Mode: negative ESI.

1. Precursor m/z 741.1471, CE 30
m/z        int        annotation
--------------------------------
121.028    0.28
165.018    1.00       C8H5O4-
357.066    0.22
Call: Tentatively O=C(O)c1ccc(C(=O)OCCOC(=O)c2ccc(C(=O)OCCOC(=O)c3ccc(C(=O)OCCOC(=O)c4ccc(C(=O)O)cc4)cc3)cc2)cc1 (C38H30O16, [M-H]-). This scan alone may not settle the call. Confidence 0.51. Elutes at 359 s.
Candidates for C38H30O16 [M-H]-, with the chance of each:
- O=C(O)c1ccc(C(=O)OCCOC(=O)c2ccc(C(=O)OCCOC(=O)c3ccc(C(=O)OCCOC(=O)c4ccc(C(=O)O)cc4)cc3)cc2)cc1: 51%
- something else: 49%

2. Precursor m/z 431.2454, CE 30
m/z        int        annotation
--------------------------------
145.029    1.00       C9H5O2-
289.909    0.11
Call: Ion formula C25H35O6-; adduct and structure open. This scan alone may not settle the call. Confidence 0.97. Elutes at 344 s.

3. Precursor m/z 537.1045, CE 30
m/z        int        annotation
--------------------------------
216.950    0.08
375.069    1.00       C16H16NaO9-
Call: Tentatively 3,4-di-O-caffeoylquinic acid, O=C(C=Cc1ccc(O)c(O)c1)OC1CC(O)(C(=O)O)CC(O)C1OC(=O)C=Cc1ccc(O)c(O)c1 (C25H24O12, [M+Na-2H]-). This ion alone may not settle the call. Confidence 0.69. Elutes at 337 s.

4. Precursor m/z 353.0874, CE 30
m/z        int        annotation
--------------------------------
135.045    0.49       C8H7O2- (*C=Cc1ccc(O)c(O)c1)
191.056    1.00       C7H11O6- quinate
Call: Likely Chlorogenic Acid, O=C(C=Cc1ccc(O)c(O)c1)OC1CC(O)(C(=O)O)CC(O)C1O (C16H18O9, [M-H]-). Confidence 0.84. Elutes at 345 s.
Candidates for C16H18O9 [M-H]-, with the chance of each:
- Chlorogenic Acid, O=C(C=Cc1ccc(O)c(O)c1)OC1CC(O)(C(=O)O)CC(O)C1O: 84%
- Cryptochlorogenic acid, O=C(C=Cc1ccc(O)c(O)c1)OC1C(O)CC(O)(C(=O)O)CC1O: 4%
- something else: 12%

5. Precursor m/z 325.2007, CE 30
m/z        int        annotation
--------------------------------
183.012    1.00
249.186    0.68       C16H25O2-
275.166    0.59       C17H23O3-
Call: Best ion formula, uncertain: C18H29O5-. Confidence 0.68. Elutes at 330 s.

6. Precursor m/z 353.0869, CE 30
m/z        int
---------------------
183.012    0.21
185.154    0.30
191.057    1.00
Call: Ion formula C16H17O9-; adduct and structure open. This scan alone may not settle the call. Elutes at 357 s.

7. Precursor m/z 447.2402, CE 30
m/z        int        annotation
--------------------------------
152.997    0.27
158.923    0.15
161.025    1.00       C9H5O3-
179.033    0.25
285.206    0.30       C16H29O4-
447.245    0.27
Call: Ion formula C25H35O7-; adduct and structure open. This scan alone may not settle the call. Confidence 0.98. The spectrum may be mixed. Elutes at 335 s.

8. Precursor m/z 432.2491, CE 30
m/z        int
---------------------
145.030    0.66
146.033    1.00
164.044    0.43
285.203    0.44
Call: Ion formula C25H35O6-; adduct and structure open. What was isolated is the M+1 isotope of that ion. Elutes at 348 s.

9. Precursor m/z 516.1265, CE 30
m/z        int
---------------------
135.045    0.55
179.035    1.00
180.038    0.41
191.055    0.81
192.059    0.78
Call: Tentatively 3,4-di-O-caffeoylquinic acid, O=C(C=Cc1ccc(O)c(O)c1)OC1CC(O)(C(=O)O)CC(O)C1OC(=O)C=Cc1ccc(O)c(O)c1 (C25H24O12, [M-H]-). Likely class: Organooxygen compounds. What was isolated is the M+1 isotope of that ion. Confidence 0.69. Elutes at 346 s.

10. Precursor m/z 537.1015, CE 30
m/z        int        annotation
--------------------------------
201.014    0.29
375.069    1.00       C16H16NaO9-
514.332    0.13
Call: Likely 3,4-di-O-caffeoylquinic acid, O=C(C=Cc1ccc(O)c(O)c1)OC1CC(O)(C(=O)O)CC(O)C1OC(=O)C=Cc1ccc(O)c(O)c1 (C25H24O12, [M+Na-2H]-). Likely class: Organooxygen compounds. This ion alone may not settle the call. Confidence 0.73. Elutes at 348 s.

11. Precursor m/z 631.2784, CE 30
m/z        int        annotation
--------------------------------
161.024    0.42       C9H5O3-
587.287    1.00       C32H43O10-
Call: Best ion formula, uncertain: C33H43O12-. Confidence 0.67. Elutes at 342 s.

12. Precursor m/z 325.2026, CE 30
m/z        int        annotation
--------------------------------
207.174    0.38
275.164    1.00       C17H23O3-
Call: Best ion formula, uncertain: C18H29O5-. This scan alone may not settle the call. Confidence 0.74. Elutes at 330 s.

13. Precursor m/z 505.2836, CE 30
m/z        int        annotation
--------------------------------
145.029    1.00       C9H5O2-
163.038    0.30
413.238    0.40
431.247    0.24
Call: Best ion formula, uncertain: C28H41O8-. This scan alone may not settle the call. Confidence 0.88. Elutes at 333 s.

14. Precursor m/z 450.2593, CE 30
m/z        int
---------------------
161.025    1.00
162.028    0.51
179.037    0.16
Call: C25H37O7-; most likely C25H38O7 as [M-H]-. No structure assigned. What was isolated is the M+1 isotope of that ion. Confidence 0.90. Elutes at 329 s.

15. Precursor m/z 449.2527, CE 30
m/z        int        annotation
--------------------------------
135.044    0.14
161.024    1.00       C9H5O3-
287.227    0.15
Call: C25H37O7-; most likely C25H38O7 as [M-H]-. No structure assigned. Confidence 0.99. Elutes at 327 s.

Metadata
Sample origin: Ipomoea batatas
Acquired on: Shimadzu LCMS-9030
Preparation in this study: Leaves ground in liquid nitrogen, extracted with 80% ice-cold methanol, sonicated, centrifuged, filtered (0.22 µm). Reversed-phase C18 UHPLC, Shimadzu LCMS-9030 qTOF, negative mode.
Material: leaves
Extract: 80% methanol
Method: reversed-phase C18, negative mode, Shimadzu LCMS-9030 qTOF
Strain: Blesbok
This injection: chromatography: Reversed phase; Shim pack Velox C18 (100 x 2.1 mm, 2.7 um)
Title: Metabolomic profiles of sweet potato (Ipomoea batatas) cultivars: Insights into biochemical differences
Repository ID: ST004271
